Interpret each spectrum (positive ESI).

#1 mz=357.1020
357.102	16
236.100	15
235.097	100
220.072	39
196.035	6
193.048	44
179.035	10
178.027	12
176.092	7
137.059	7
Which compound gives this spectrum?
[M+H]+ of C16H20O7S; best candidate, uncertain: COc1cc(O)c(CCSCC(O)C(=O)O)c2c1C(=O)CC(C)O2. (p = 0.67). Elutes at 138 s.
Ranked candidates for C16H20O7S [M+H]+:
- COc1cc(O)c(CCSCC(O)C(=O)O)c2c1C(=O)CC(C)O2: 0.67
- not listed: 0.33
Assigned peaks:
- 357.102: C16H21O7S+ precursor
- 235.097: C13H15O4+ (C3H6O3S lost)
- 193.048: C10H9O4+ (C6H12O3S lost)
- 179.035: C9H7O4+ (C7H14O3S lost)
- 137.059: C8H9O2+

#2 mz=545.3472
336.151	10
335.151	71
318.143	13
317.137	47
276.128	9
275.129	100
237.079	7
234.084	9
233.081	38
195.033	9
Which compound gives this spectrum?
Ion formula probably C32H49O7+. (p = 0.70). Elutes at 251 s.
Assigned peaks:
- 335.151: C18H23O6+
- 317.137: C18H21O5+
- 275.129: C16H19O4+
- 237.079: C12H13O5+
- 233.081: C13H13O4+

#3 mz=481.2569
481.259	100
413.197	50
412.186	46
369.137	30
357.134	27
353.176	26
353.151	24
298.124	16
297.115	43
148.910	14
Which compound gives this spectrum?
Ion formula probably C27H38NaO6+. This ion alone may not settle the call. Elutes at 244 s.

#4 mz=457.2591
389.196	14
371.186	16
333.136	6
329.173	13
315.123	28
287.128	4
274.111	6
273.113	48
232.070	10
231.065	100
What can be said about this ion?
Ion formula probably C27H37O6+. (p = 0.81). Elutes at 242 s.
Ranked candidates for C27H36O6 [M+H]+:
- Surangin c, CCC(C)C(=O)c1c(O)c(CC=C(C)CCC=C(C)C)c(O)c2c(C(O)CC)cc(=O)oc12: 0.13
- Surangin d, CCC(O)c1cc(=O)oc2c(C(=O)CC(C)C)c(O)c(CC=C(C)CCC=C(C)C)c(O)c12: 0.11
- kayeassamin D, CCC(O)c1cc(=O)oc2c(CC=C(C)CCC=C(C)C)c(O)c(C(=O)CC(C)C)c(O)c12: 0.10
- CCC(C)C(=O)c1c(O)c(CC=C(C)CCC=C(C)C)c2oc(=O)cc(C(O)CC)c2c1O: 0.06
- not listed: 0.60
Assigned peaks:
- 389.196: C22H29O6+ (C5H8 lost)
- 371.186: C22H27O5+ (C5H10O lost)
- 333.136: C18H21O6+ (C9H16 lost)
- 329.173: C20H25O4+ (C7H12O2 lost)
- 315.123: C18H19O5+ (C9H18O lost)
- 287.128: C17H19O4+ (C10H18O2 lost)
- 273.113: C16H17O4+ (C11H20O2 lost)
- 231.065: C13H11O4+

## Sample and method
Acquired on: Maxis II HD Bruker q-TOF
Preparation in this study: Pooled pure compounds per plate column, analysed by LC-ESI-MS/MS on a Maxis II HD Bruker q-TOF in positive mode with one LC method.
Run type: standard
Material: 2-(2,4-dihydroxyphenyl)-3,5,7-trihydroxychromen-4-one
Dataset: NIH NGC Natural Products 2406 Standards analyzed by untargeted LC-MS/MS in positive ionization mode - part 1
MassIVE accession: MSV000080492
